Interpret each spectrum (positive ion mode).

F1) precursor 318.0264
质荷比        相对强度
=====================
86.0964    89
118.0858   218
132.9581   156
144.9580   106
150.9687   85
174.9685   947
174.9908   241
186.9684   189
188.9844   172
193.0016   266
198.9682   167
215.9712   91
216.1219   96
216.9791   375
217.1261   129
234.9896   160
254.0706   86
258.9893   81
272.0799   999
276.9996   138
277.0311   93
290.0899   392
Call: Neutral losses: C5H7NO3 to 188.9844. By mass alone: 86.0964 C5H12N+. It comes off at 21 s.

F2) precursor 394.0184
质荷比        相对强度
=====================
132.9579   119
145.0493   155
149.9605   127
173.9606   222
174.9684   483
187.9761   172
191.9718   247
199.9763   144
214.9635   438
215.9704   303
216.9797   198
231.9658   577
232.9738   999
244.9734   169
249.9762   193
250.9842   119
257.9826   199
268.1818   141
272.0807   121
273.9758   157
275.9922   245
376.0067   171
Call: Likely inorganic or metal-containing ion. Estimated probability 0.80. It comes off at 21 s.

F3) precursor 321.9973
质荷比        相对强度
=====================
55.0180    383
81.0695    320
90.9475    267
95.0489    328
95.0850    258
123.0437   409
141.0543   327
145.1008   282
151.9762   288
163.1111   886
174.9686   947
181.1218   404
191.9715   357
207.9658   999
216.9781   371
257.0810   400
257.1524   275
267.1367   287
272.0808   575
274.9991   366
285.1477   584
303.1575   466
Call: By mass alone: 141.0543 C7H9O3+, 95.0850 C7H11+, 95.0489 C6H7O+, 81.0695 C6H9+, 55.0180 C3H3O+. It comes off at 22 s.

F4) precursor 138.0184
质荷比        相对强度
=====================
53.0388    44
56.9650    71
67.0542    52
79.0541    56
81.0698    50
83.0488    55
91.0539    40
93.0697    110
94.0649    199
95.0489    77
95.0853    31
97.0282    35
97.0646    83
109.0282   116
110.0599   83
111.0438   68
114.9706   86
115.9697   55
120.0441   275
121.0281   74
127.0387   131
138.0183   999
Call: Best ion formula, uncertain: C6H4NO3+. May be an in-source fragment. It comes off at 36 s.

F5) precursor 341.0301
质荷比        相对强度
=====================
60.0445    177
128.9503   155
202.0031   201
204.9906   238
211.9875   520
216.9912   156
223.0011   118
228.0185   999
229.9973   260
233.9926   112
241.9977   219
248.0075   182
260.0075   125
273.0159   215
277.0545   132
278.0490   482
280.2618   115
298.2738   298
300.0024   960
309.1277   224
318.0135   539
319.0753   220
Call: Neutral losses: C5H7NO3 to 211.9875. By mass alone: 60.0445 C2H6NO+. It comes off at 38 s.

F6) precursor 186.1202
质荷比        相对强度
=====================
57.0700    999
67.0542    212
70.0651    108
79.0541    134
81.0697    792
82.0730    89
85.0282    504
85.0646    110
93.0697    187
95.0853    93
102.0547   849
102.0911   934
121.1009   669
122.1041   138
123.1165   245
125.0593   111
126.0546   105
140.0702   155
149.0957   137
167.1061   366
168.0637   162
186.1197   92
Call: By mass alone: 102.0911 C5H12NO+, 57.0700 C4H9+. It comes off at 40 s.

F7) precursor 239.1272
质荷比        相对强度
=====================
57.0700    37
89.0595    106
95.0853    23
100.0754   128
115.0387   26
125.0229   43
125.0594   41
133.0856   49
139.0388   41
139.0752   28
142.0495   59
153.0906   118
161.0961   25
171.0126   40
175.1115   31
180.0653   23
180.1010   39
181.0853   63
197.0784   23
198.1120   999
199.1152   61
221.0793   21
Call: C13H19O4+; most likely C13H18O4 as [M+H]+. No structure assigned. Some main peaks are unassigned, so the spectrum may be mixed. It comes off at 40 s.

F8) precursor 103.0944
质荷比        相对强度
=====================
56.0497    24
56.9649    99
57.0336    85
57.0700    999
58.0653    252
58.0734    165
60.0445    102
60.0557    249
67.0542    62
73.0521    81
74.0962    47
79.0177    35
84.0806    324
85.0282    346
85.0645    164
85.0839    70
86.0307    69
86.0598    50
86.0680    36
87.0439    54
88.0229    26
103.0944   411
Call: Ion formula C5H12NO+; adduct and structure open. What was isolated is the M+1 isotope of that ion. Estimated probability 0.98. It comes off at 41 s.

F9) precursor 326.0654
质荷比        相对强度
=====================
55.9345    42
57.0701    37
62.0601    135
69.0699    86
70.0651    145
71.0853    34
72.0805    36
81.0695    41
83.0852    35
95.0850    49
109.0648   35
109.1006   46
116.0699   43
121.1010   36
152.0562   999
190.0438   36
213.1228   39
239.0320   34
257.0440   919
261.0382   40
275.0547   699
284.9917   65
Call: By mass alone: 70.0651 C4H8N+, 69.0699 C5H9+, 62.0601 C2H8NO+. It comes off at 41 s.

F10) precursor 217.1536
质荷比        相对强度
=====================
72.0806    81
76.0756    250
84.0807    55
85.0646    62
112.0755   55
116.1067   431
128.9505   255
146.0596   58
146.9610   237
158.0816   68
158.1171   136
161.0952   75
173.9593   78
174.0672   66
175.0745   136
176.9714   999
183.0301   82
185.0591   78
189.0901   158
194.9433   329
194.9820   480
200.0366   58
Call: Best ion formula, uncertain: C10H21N2O3+. This spectrum alone may not be enough to confirm it. It comes off at 43 s.

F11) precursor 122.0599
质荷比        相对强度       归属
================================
53.0388    21
55.0180    17
56.9649    189
65.0387    31         C5H5+
67.0542    110        C5H7+
70.0125    67
79.0177    655        C5H3O+
79.0541    94         C6H7+
80.0493    125        C5H6N+
81.0698    74
88.0229    476
91.0540    42
93.0697    116
94.0649    311        C6H8N+
95.0489    317        C6H7O+
95.0852    41
96.0440    24
97.0283    21
103.0542   30
105.0328   59         C7H5O+ benzoyl
105.0695   41
122.0598   999        C7H8NO+ (precursor)
Call: [M+H]+ of C7H7NO, probably Benzamide, NC(=O)c1ccccc1. Likely class: Benzene and substituted derivatives. Estimated probability 0.88. It comes off at 60 s.
Chance of each structure for C7H7NO [M+H]+: Benzamide, NC(=O)c1ccccc1, p=88%; none of these, p=12%

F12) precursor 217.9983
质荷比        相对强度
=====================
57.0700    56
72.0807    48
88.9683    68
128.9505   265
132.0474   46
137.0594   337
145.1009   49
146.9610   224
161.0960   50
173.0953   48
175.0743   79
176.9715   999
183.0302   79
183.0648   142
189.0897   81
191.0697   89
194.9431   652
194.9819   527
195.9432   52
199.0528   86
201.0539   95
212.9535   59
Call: Probably not a sample metabolite as such: iron adduct ion, FeC5H10N2O4+. Estimated probability 0.85. It comes off at 62 s.

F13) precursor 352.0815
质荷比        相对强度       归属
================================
95.0852    22
118.0651   31
130.0651   94         C9H8N+
136.0617   55
148.0752   27
178.0416   75         C10H9ClN+
190.0860   74         C11H12NO2+
220.0528   31
226.9832   42
227.0131   23
245.0238   93         C10H11Cl2N2O+
257.0233   242        C11H11Cl2N2O+
258.0073   27
269.0244   77         C12H11Cl2N2O+
272.9914   23
281.0231   23
287.0339   968        C12H13Cl2N2O2+
288.0395   58
299.0339   999        C13H13Cl2N2O2+
300.0383   92
311.0686   49
317.0443   142        C13H15Cl2N2O3+
Call: [M+NH4]+ of C13H16Cl2N2O4; best candidate, uncertain: CC(=O)Nc1ccc(C(O)C(CO)NC(=O)C(Cl)Cl)cc1. Estimated probability 0.67. It comes off at 88 s.
Chance of each structure for C13H16Cl2N2O4 [M+NH4]+: CC(=O)Nc1ccc(C(O)C(CO)NC(=O)C(Cl)Cl)cc1, p=67%; CC(=O)Nc1cccc(C(O)C(CO)NC(=O)C(Cl)Cl)c1 (in silico), p=3%; none of these, p=30%

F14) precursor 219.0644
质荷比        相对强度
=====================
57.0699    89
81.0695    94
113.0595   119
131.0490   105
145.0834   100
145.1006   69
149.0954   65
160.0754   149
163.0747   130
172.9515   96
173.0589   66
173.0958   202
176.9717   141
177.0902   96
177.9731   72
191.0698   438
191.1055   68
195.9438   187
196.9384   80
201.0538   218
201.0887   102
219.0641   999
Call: Best ion formula, uncertain: C12H11O4+. A better scan would help confirm this. It comes off at 88 s.

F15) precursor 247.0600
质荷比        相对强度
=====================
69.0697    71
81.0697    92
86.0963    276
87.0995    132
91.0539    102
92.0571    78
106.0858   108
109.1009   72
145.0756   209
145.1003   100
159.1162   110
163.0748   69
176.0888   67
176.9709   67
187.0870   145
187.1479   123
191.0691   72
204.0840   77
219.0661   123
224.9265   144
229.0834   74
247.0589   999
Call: Neutral losses: CO to 219.0661. By mass alone: 106.0858 C4H12NO2+, 91.0539 C7H7+, 86.0963 C5H12N+. It comes off at 93 s.

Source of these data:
Organism or sample type: Alternaria
Instrument: Q Exactive
Preparation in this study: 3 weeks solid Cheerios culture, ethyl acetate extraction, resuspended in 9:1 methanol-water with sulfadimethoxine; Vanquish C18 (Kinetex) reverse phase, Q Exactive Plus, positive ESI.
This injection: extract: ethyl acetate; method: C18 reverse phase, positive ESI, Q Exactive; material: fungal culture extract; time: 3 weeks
Project: Chemical and Genetic Fungal Diversity
Keywords: LCMS, ALTERNARIA
